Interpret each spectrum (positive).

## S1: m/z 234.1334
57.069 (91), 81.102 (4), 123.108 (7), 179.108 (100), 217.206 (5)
Ion formula probably C10H20NO5+. Much of the strong signal is not assigned to this ion. Observed at 3.1 min.

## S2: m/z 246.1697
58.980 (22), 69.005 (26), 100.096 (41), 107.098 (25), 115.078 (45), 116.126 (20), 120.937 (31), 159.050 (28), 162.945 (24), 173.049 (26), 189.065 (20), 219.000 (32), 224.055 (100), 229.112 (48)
Ion formula probably C12H24NO4+. A better scan would help confirm this. Much of the strong signal is not assigned to this ion. Observed at 3.1 min.

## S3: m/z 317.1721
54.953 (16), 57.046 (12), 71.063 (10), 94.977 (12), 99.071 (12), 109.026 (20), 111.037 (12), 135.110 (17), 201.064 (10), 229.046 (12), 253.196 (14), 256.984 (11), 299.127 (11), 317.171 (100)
Ion formula probably C17H26NaO4+. Much of the strong signal is not assigned to this ion. Observed at 3.1 min.

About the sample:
Sample origin: Homo sapiens
Acquired on: Orbitrap Eclipse
Preparation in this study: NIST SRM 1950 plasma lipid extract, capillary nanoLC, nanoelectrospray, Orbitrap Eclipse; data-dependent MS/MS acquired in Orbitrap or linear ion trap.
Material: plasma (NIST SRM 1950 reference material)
Method: MS/MS in quadrupole linear ion trap
Title: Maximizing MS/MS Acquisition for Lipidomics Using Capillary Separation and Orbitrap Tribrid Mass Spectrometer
